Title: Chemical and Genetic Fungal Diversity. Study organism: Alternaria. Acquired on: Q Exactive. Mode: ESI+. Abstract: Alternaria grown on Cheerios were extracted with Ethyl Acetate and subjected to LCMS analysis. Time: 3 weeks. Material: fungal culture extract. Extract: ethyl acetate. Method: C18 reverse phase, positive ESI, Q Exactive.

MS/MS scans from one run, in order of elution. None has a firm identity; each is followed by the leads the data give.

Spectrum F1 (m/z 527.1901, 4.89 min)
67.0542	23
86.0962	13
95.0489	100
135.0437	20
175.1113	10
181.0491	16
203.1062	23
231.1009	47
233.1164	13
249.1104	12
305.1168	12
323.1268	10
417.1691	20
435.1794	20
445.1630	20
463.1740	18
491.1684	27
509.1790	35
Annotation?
Losses from the precursor: H2O to 509.1790, 2 H2O to 491.1684, CH2O2 + H2O to 463.1740. By mass alone: 95.0489 C6H7O+, 86.0962 C5H12N+, 67.0542 C5H7+. Formula candidates: C29H27N4O6+ 0.14. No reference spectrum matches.

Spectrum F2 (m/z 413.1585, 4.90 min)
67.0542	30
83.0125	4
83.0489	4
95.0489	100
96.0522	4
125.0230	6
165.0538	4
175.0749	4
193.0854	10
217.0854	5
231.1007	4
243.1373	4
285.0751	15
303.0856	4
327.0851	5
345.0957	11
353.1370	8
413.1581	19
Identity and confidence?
Losses from the precursor: C5H8 to 345.0957. Formula candidates: C23H25O7+ 0.87. The first would be C23H24O7 as [M+H]+. Assuming C23H25O7+: assigned ions: 353.1370 C21H21O5+, 345.0957 C18H17O7+, 327.0851 C18H15O6+, 285.0751 C16H13O5+, 217.0854 C13H13O3+, 193.0854 C11H13O3+, 165.0538 C9H9O3+, 125.0230 C6H5O3+, 95.0489 C6H7O+, 67.0542 C5H7+. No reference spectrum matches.

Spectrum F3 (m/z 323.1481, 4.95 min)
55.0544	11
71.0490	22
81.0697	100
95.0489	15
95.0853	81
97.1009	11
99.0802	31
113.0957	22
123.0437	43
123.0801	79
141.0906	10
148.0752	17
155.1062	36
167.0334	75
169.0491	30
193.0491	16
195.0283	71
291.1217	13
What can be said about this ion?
[M+H]+ of C17H22O6; best candidate, uncertain: COC1CCCC(C)OC(=O)Cc2cc(O)cc(O)c2C(=O)C1.
Possible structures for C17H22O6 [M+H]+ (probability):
0.58 COC1CCCC(C)OC(=O)Cc2cc(O)cc(O)c2C(=O)C1
0.05 COC1CCC(=O)c2c(O)cc(O)cc2CC(=O)OC(C)CC1
0.37 not listed
Peak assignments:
291.1217 = C16H19O5+ loss of CH4O
195.0283 = C9H7O5+
193.0491 = C10H9O4+
169.0491 = C8H9O4+
167.0334 = C8H7O4+
155.1062 = C9H15O2+
141.0906 = C8H13O2+
123.0801 = C8H11O+
123.0437 = C7H7O2+
113.0957 = C7H13O+
99.0802 = C6H11O+
97.1009 = C7H13+
95.0853 = C7H11+
95.0489 = C6H7O+
81.0697 = C6H9+
71.0490 = C4H7O+
55.0544 = C4H7+

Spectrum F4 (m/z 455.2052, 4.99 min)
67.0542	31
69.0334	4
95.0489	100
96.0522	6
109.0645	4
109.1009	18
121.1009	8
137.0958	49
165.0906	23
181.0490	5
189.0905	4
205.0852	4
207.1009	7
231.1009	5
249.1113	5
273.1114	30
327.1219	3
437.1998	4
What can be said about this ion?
Best ion formula, uncertain: C26H31O7+.
Peak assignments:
273.1114 = C16H17O4+
249.1113 = C14H17O4+
231.1009 = C14H15O3+
207.1009 = C12H15O3+
205.0852 = C12H13O3+
189.0905 = C12H13O2+
181.0490 = C9H9O4+
165.0906 = C10H13O2+
137.0958 = C9H13O+
121.1009 = C9H13+
109.1009 = C8H13+
109.0645 = C7H9O+
95.0489 = C6H7O+
67.0542 = C5H7+

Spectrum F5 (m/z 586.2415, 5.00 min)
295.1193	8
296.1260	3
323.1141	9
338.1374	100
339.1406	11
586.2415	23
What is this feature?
Formula candidates: C26H40N3O10S+ 0.12. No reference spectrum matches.

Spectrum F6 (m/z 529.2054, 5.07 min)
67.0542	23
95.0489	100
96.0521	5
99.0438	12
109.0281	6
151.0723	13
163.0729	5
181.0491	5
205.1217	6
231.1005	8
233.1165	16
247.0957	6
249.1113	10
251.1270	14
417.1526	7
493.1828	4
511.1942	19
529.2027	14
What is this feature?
Likely formula C28H32O10 ([M+H]+, ion C28H33O10+).
Peak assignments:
529.2027 = C28H33O10+ precursor
511.1942 = C28H31O9+ loss of H2O
493.1828 = C28H29O8+ loss of 2 H2O
417.1526 = C22H25O8+
251.1270 = C14H19O4+
249.1113 = C14H17O4+
247.0957 = C14H15O4+
233.1165 = C14H17O3+
231.1005 = C14H15O3+
205.1217 = C13H17O2+
181.0491 = C9H9O4+
109.0281 = C6H5O2+
99.0438 = C5H7O2+
95.0489 = C6H7O+
67.0542 = C5H7+

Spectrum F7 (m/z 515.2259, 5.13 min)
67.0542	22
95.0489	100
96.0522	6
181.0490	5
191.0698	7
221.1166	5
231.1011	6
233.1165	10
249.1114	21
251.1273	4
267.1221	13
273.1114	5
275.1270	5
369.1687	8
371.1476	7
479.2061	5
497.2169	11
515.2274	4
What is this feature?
Likely formula C28H34O9 ([M+H]+, ion C28H35O9+).
Peak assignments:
515.2274 = C28H35O9+ precursor
497.2169 = C28H33O8+ loss of H2O
479.2061 = C28H31O7+ loss of 2 H2O
371.1476 = C21H23O6+
369.1687 = C22H25O5+
275.1270 = C16H19O4+
273.1114 = C16H17O4+
267.1221 = C14H19O5+
251.1273 = C14H19O4+
249.1114 = C14H17O4+
233.1165 = C14H17O3+
231.1011 = C14H15O3+
221.1166 = C13H17O3+
191.0698 = C11H11O3+
181.0490 = C9H9O4+
95.0489 = C6H7O+
67.0542 = C5H7+

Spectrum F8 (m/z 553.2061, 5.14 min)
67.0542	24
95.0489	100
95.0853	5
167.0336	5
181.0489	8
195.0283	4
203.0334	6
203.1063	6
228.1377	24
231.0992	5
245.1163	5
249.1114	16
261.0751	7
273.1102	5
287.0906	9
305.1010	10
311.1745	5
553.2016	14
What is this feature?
Likely formula C30H32O10 ([M+H]+, ion C30H33O10+).
Peak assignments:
553.2016 = C30H33O10+ precursor
305.1010 = C16H17O6+
287.0906 = C16H15O5+
261.0751 = C14H13O5+
249.1114 = C14H17O4+
245.1163 = C15H17O3+
203.1063 = C13H15O2+
203.0334 = C11H7O4+
195.0283 = C9H7O5+
181.0489 = C9H9O4+
167.0336 = C8H7O4+
95.0853 = C7H11+
95.0489 = C6H7O+
67.0542 = C5H7+

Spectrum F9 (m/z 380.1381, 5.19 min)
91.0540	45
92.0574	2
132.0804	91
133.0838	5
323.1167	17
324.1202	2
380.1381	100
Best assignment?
[M+H]+ of C24H17N3O2, probably Benzomalvin B, CN1C(=O)c2ccccc2-n2c(nc3ccccc3c2=O)C1=Cc1ccccc1.
Possible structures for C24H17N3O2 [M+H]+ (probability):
0.73 Benzomalvin B, CN1C(=O)c2ccccc2-n2c(nc3ccccc3c2=O)C1=Cc1ccccc1
0.27 not listed
Peak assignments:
380.1381 = C24H18N3O2+ precursor
323.1167 = C22H15N2O+ loss of C2H3NO
132.0804 = C9H10N+
91.0540 = C7H7+ benzyl/tropylium

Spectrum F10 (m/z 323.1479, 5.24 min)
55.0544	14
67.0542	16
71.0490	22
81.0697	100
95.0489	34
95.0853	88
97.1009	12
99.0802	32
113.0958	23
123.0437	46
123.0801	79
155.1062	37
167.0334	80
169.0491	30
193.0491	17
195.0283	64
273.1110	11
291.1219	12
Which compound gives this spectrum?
[M+H]+ of C17H22O6; best candidate, uncertain: COC1CCCC(C)OC(=O)Cc2cc(O)cc(O)c2C(=O)C1.
Possible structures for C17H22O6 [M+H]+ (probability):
0.58 COC1CCCC(C)OC(=O)Cc2cc(O)cc(O)c2C(=O)C1
0.05 COC1CCC(=O)c2c(O)cc(O)cc2CC(=O)OC(C)CC1
0.37 not listed
Peak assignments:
291.1219 = C16H19O5+ loss of CH4O
273.1110 = C16H17O4+ loss of CH6O2
195.0283 = C9H7O5+
193.0491 = C10H9O4+
169.0491 = C8H9O4+
167.0334 = C8H7O4+
155.1062 = C9H15O2+
123.0801 = C8H11O+
123.0437 = C7H7O2+
113.0958 = C7H13O+
99.0802 = C6H11O+
97.1009 = C7H13+
95.0853 = C7H11+
95.0489 = C6H7O+
81.0697 = C6H9+
71.0490 = C4H7O+
67.0542 = C5H7+
55.0544 = C4H7+

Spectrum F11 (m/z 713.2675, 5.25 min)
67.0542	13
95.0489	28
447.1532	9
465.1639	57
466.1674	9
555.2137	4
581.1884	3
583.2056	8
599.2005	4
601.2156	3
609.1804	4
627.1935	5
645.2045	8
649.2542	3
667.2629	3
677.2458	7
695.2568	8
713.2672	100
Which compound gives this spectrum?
Losses from the precursor: H2O to 695.2568, 2 H2O to 677.2458, C5H8 to 645.2045. By mass alone: 95.0489 C6H7O+, 67.0542 C5H7+. Formula: undetermined. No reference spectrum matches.

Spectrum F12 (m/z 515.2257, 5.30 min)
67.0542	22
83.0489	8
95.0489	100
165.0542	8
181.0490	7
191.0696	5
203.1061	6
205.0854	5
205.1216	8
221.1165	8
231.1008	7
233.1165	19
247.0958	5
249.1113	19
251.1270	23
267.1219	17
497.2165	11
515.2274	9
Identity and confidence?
Likely formula C28H34O9 ([M+H]+, ion C28H35O9+).
Peak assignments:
515.2274 = C28H35O9+ precursor
497.2165 = C28H33O8+ loss of H2O
267.1219 = C14H19O5+
251.1270 = C14H19O4+
249.1113 = C14H17O4+
247.0958 = C14H15O4+
233.1165 = C14H17O3+
231.1008 = C14H15O3+
221.1165 = C13H17O3+
205.1216 = C13H17O2+
205.0854 = C12H13O3+
203.1061 = C13H15O2+
191.0696 = C11H11O3+
181.0490 = C9H9O4+
165.0542 = C9H9O3+
95.0489 = C6H7O+
83.0489 = C5H7O+
67.0542 = C5H7+

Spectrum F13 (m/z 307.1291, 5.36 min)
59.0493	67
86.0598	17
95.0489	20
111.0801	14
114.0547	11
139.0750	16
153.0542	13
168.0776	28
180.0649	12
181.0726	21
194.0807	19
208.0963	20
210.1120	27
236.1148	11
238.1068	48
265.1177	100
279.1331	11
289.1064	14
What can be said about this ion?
Ion formula C18H20NaO3+; adduct and structure open. This ion alone may not settle the call.

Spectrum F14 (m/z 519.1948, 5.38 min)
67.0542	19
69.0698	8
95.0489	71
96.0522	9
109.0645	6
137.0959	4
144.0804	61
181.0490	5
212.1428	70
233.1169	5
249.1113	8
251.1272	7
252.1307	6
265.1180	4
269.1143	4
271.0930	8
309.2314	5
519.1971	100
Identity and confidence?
Best ion formula, uncertain: C28H32NaO8+. A better scan would help confirm this.

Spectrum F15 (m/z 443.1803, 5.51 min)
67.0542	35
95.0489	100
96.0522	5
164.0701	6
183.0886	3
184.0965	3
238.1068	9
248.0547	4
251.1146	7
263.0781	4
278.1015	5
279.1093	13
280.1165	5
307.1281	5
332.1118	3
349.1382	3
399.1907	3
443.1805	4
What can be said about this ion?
Best ion formula, uncertain: C23H27N2O7+.
Peak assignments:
443.1805 = C23H27N2O7+ precursor
307.1281 = C15H19N2O5+
280.1165 = C14H18NO5+
279.1093 = C14H17NO5+•
278.1015 = C14H16NO5+
238.1068 = C12H16NO4+
164.0701 = C9H10NO2+
95.0489 = C6H7O+
67.0542 = C5H7+
